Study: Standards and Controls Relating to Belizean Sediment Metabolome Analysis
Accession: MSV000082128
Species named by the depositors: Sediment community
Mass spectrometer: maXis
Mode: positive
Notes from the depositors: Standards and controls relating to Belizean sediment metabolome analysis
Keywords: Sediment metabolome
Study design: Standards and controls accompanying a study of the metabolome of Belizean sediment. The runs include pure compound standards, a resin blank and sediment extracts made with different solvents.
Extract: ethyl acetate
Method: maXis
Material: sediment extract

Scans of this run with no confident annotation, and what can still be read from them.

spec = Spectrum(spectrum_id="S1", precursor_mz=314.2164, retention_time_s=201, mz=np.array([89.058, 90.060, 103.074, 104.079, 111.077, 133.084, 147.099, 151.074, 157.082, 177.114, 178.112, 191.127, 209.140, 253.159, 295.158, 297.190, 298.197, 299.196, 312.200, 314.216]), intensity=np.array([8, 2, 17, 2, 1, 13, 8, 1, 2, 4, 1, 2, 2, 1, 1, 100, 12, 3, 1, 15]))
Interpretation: Ion formula probably C13H32NO7+. This ion alone may not settle the call. Estimated probability 0.78.
Assigned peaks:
103.074 C5H11O2+
297.190 C13H29O7+ (loss of NH3)
314.216 C13H32NO7+ precursor

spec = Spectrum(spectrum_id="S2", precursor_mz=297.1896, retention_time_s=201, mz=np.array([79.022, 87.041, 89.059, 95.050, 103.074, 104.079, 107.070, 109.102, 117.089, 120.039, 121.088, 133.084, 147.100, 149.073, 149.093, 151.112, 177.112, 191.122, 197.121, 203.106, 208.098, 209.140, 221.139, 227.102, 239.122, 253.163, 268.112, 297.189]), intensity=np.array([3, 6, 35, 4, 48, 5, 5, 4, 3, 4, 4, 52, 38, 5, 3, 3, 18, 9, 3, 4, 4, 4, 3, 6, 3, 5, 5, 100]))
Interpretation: Ion formula probably C13H29O7+. This scan alone may not settle the call. Estimated probability 0.80.
Assigned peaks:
89.059 C4H9O2+
103.074 C5H11O2+
107.070 C4H11O3+
147.100 C7H15O3+
253.163 C11H25O6+ (loss of C2H4O)
297.189 C13H29O7+ precursor
Ranked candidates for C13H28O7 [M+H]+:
hexaethylene glycol monomethyl ether, COCCOCCOCCOCCOCCOCCO, p=0.32
CC(O)COCCOCCOCCOCCOCCO, p=0.03
other, p=0.65

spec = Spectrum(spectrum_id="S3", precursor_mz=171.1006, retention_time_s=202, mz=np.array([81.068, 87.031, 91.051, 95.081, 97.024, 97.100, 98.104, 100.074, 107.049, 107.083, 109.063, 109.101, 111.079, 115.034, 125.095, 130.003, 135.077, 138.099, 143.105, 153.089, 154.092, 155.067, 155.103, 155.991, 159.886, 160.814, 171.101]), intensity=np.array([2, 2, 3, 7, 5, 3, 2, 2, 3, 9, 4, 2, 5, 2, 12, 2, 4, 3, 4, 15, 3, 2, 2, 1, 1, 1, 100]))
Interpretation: Ion formula probably C9H15O3+.

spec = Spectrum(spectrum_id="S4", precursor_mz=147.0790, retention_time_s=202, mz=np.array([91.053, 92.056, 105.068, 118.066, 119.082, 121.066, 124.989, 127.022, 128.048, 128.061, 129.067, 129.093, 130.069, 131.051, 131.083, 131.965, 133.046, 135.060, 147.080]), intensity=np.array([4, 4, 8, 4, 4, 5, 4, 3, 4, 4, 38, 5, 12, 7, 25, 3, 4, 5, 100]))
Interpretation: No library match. No formula scored well. Losses from the precursor: H2O to 129.067, C2H2O to 105.068. By mass alone: 91.053 C7H7+.

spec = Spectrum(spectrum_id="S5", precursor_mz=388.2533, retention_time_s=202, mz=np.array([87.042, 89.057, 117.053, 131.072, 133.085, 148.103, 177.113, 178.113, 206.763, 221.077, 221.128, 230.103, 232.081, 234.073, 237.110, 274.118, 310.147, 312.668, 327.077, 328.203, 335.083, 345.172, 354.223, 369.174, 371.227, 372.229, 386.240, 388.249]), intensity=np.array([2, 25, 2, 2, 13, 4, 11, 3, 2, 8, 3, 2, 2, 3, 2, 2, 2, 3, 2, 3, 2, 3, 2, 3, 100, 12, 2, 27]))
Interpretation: The ion is C16H38NO9+. This scan alone may not settle the call.

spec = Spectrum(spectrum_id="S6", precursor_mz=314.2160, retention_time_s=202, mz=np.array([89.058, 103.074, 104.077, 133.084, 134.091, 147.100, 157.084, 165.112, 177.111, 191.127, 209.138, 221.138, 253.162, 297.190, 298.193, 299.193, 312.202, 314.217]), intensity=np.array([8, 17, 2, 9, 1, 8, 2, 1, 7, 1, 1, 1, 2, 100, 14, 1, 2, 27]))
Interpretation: Ion formula probably C13H32NO7+. This ion alone may not settle the call. Estimated probability 0.57.
Assigned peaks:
89.058 C4H9O2+
103.074 C5H11O2+
147.100 C7H15O3+
297.190 C13H29O7+ (loss of NH3)
314.217 C13H32NO7+ precursor

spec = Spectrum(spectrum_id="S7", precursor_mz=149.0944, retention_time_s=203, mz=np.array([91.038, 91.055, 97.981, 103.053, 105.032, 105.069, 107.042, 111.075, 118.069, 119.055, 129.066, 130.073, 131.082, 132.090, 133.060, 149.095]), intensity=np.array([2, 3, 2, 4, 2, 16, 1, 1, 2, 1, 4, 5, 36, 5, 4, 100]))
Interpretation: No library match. No formula scored well. Losses from the precursor: H2O to 131.082, C2H6O to 103.053. By mass alone: 105.069 C8H9+, 103.053 C8H7+.

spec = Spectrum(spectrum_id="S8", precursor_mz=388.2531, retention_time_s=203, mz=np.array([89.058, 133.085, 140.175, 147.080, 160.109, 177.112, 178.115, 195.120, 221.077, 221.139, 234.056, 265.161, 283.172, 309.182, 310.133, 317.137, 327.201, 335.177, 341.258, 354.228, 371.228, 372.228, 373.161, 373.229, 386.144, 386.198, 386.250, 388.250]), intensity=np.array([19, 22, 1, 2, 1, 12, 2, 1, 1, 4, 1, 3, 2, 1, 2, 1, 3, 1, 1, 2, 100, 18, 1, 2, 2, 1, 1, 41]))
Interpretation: Ion formula probably C16H38NO9+. This ion alone may not settle the call.

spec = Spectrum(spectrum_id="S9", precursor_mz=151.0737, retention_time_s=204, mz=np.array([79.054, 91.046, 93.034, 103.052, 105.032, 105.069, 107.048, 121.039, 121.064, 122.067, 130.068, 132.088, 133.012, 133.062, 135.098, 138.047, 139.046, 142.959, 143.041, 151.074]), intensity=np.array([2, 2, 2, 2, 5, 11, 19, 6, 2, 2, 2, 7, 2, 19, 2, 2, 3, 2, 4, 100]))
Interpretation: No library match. No formula scored well. Losses from the precursor: H2O to 133.062, CH2O to 121.064, C2H6O to 105.032. By mass alone: 121.064 C8H9O+, 105.069 C8H9+, 79.054 C6H7+.

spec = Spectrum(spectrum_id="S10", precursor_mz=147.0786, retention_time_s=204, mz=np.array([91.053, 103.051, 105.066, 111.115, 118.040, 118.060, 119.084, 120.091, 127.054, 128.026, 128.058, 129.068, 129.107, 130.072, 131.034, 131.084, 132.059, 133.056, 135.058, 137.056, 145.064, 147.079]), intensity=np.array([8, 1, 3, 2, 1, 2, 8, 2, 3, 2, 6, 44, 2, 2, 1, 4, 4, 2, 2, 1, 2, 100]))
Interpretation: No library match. No formula scored well. Losses from the precursor: H2O to 129.068, CO to 119.084.

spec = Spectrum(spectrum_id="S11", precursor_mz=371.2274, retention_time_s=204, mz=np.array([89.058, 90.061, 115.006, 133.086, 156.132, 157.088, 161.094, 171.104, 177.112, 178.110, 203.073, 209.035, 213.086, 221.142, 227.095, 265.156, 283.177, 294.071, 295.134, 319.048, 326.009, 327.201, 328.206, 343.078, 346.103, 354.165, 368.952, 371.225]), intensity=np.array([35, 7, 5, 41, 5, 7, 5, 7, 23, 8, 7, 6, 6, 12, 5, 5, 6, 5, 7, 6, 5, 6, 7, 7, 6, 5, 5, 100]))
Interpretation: Ion formula probably C16H35O9+.

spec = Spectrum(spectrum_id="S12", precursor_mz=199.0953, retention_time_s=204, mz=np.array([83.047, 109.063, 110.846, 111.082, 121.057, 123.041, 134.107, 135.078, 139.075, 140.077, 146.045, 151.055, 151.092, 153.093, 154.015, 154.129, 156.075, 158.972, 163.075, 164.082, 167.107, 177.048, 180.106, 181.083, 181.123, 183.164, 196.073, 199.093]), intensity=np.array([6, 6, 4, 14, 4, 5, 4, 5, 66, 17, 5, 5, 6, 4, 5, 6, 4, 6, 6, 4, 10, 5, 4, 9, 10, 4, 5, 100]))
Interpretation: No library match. Ranked ion formulas (unconfirmed): C10H15O4+ (score 0.17, explains 14%). By mass alone: 156.075 C6H10N3O2+, 139.075 C8H11O2+.

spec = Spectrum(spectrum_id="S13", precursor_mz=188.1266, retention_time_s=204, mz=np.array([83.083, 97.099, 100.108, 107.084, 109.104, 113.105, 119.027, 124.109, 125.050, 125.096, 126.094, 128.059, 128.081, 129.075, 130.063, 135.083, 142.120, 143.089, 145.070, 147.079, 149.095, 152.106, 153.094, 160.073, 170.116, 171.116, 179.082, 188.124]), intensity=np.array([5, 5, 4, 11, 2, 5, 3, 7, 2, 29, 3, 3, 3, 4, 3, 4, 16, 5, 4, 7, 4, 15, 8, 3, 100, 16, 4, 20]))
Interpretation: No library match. No formula scored well. Losses from the precursor: H2O to 170.116, 2 H2O to 152.106, CH2O2 to 142.120. By mass alone: 125.096 C8H13O+.

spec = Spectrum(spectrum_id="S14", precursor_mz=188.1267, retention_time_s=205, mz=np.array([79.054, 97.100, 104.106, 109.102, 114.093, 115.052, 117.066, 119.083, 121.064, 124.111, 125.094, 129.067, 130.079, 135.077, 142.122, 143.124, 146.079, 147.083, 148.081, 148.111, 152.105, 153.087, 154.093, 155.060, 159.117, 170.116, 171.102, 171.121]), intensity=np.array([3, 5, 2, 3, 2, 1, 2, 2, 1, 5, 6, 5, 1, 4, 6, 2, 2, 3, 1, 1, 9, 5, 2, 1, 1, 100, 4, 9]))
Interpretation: Ion C9H18NO3+, likely [M+H]+ of C9H17NO3; structure open. Class: Fatty Acyls. This scan alone may not settle the call. Estimated probability 0.90.
Assigned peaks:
97.100 C7H13+ (loss of C2H5NO3)
124.111 C8H14N+ (loss of CH2O2 + H2O)
142.122 C8H16NO+ (loss of CH2O2)
152.105 C9H14NO+ (loss of 2 H2O)
170.116 C9H16NO2+ (loss of H2O)
Ranked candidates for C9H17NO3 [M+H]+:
9-amino-9-oxononanoic acid, NC(=O)CCCCCCCC(=O)O, p=0.47
8-amino-7-oxononanoic acid, CC(N)C(=O)CCCCCC(=O)O, p=0.06
8-amino-2-methyl-8-oxooctanoic acid, CC(CCCCCC(N)=O)C(=O)O, p=0.04
other, p=0.43

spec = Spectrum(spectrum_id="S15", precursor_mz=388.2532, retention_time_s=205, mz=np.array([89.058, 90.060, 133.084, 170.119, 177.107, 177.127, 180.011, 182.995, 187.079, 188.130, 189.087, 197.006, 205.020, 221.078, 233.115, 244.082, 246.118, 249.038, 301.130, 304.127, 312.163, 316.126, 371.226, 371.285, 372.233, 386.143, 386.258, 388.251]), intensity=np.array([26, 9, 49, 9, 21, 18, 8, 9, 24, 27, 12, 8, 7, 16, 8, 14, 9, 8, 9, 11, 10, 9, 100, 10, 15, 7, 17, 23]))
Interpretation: The ion is C16H38NO9+. This scan alone may not settle the call. Some main peaks are unassigned, so the spectrum may be mixed.

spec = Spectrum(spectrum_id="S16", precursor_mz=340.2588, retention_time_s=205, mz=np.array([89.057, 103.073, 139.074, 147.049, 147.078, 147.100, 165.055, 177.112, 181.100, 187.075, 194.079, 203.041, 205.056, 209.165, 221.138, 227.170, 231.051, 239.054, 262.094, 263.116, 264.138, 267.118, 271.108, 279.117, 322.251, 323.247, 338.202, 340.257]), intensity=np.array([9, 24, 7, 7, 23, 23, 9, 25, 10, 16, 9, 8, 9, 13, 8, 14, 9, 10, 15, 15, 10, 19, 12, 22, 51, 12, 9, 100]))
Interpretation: The ion is C18H34N3O3+. This scan alone may not settle the call.

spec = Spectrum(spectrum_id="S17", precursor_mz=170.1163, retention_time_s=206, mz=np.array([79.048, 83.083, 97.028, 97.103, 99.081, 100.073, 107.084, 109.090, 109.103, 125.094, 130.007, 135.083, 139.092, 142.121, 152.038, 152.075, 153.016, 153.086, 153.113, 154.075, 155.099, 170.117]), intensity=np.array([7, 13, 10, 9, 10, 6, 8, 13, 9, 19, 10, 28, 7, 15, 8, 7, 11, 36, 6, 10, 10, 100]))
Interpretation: The ion is C9H16NO2+. This ion alone may not settle the call.

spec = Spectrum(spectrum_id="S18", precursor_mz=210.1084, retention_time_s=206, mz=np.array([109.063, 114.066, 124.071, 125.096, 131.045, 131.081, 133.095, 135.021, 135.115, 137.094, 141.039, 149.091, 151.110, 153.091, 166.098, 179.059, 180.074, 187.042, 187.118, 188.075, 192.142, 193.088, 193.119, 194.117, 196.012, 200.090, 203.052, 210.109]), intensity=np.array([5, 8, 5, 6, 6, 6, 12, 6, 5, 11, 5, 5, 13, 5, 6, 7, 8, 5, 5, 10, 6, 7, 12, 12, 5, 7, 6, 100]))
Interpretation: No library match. No formula scored well. By mass alone: 149.091 C5H13N2O3+, 131.081 C5H11N2O2+, 125.096 C8H13O+.

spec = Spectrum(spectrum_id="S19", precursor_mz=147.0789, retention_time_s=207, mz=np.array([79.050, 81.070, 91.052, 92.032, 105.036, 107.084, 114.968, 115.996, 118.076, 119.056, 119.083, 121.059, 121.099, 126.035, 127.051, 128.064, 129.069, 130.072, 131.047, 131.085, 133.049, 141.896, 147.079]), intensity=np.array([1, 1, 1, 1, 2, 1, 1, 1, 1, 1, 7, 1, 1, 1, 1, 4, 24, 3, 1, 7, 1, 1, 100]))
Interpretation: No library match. No formula scored well. Losses from the precursor: H2O to 129.069, CO to 119.083. By mass alone: 131.085 C10H11+, 129.069 C10H9+.
